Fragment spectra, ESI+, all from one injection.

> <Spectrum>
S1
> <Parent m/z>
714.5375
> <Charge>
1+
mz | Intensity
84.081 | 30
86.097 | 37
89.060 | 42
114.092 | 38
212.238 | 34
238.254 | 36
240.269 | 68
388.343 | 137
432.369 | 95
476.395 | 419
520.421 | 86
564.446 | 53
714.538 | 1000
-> By mass alone: 114.092 C6H12NO+, 89.060 C4H9O2+, 86.097 C5H12N+, 84.081 C5H10N+. Elutes at 9.1 min.

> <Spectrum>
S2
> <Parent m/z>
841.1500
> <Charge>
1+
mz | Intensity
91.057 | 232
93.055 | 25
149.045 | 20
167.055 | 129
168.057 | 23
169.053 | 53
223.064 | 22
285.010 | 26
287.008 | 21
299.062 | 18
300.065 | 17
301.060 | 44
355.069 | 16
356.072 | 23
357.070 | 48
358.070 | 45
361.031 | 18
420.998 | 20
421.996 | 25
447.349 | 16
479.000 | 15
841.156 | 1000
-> By mass alone: 93.055 C3H9O3+. Elutes at 12.7 min.

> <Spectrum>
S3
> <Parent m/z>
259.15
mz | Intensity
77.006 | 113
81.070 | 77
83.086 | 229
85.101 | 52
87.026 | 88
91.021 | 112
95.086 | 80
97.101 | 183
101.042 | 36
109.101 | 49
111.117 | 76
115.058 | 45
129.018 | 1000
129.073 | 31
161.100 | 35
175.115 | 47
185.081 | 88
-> By mass alone: 97.101 C7H13+, 95.086 C7H11+, 85.101 C6H13+, 83.086 C6H11+, 81.070 C6H9+. Elutes at 10.6 min.

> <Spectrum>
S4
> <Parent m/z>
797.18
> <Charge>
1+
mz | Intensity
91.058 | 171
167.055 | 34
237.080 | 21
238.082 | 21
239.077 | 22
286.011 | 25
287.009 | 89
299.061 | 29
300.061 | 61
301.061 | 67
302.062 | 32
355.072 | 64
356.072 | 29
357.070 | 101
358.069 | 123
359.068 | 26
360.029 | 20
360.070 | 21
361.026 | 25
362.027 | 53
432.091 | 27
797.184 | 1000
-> No confident match or formula. Elutes at 12.2 min.

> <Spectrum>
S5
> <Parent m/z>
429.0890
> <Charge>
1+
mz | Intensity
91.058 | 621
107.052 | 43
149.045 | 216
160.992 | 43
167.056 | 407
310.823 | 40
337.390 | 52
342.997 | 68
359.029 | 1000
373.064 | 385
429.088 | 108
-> Reads as siloxane background ion. Elutes at 11.5 min.

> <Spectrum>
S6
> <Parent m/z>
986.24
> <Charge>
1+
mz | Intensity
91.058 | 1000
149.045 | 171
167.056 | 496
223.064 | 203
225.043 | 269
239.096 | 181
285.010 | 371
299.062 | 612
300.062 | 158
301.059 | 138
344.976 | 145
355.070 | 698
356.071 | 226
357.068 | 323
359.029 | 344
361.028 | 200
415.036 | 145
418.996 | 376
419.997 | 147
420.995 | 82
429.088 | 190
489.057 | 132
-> Reads as siloxane background ion. Elutes at 11.7 min.

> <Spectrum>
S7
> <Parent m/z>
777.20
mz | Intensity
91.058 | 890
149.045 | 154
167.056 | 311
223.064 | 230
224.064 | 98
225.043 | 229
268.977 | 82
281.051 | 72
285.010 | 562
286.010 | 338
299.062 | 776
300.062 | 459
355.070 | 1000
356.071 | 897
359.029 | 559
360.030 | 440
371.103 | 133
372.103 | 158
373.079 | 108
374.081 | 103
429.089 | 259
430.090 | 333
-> Reads as siloxane background ion. Elutes at 11.7 min.

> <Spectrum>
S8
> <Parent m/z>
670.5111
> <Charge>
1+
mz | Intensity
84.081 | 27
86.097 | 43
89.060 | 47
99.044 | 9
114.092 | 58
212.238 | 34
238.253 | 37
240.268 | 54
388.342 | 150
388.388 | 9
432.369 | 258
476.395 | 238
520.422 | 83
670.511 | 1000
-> By mass alone: 114.092 C6H12NO+, 89.060 C4H9O2+, 86.097 C5H12N+, 84.081 C5H10N+. Possible markers: 89.060 (polyethylene glycol unit), 86.097 (leucine or isoleucine immonium). Elutes at 9.1 min.

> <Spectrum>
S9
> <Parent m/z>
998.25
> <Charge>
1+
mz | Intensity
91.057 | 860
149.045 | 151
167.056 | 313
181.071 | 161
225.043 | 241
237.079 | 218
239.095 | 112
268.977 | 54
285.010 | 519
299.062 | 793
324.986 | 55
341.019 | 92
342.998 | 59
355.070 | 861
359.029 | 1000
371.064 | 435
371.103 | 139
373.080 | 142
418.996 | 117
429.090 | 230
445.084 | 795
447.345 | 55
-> Reads as siloxane background ion. Elutes at 13.0 min.

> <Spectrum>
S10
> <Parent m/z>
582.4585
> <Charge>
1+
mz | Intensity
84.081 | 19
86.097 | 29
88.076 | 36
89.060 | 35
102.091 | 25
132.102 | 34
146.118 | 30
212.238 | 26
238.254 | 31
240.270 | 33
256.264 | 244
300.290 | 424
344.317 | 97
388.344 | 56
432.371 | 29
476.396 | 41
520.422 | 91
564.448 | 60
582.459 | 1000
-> By mass alone: 146.118 C7H16NO2+, 132.102 C6H14NO2+, 102.091 C5H12NO+, 89.060 C4H9O2+, 88.076 C4H10NO+, 86.097 C5H12N+. Elutes at 9.1 min.

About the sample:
Source given for the study: environmental samples
MS platform: Q Exactive
Preparation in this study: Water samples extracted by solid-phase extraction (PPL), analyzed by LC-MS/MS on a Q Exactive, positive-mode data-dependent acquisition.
Study design: Untargeted LC-MS/MS of solid-phase extracted dissolved organic matter from coral reef waters around Moorea. Samples include reef and mesocosm incubation waters with corals and algae, plus process blanks.
Extract: solid-phase extraction (PPL)
Material: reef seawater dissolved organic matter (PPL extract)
Setting: coral reef, Moorea
Dataset: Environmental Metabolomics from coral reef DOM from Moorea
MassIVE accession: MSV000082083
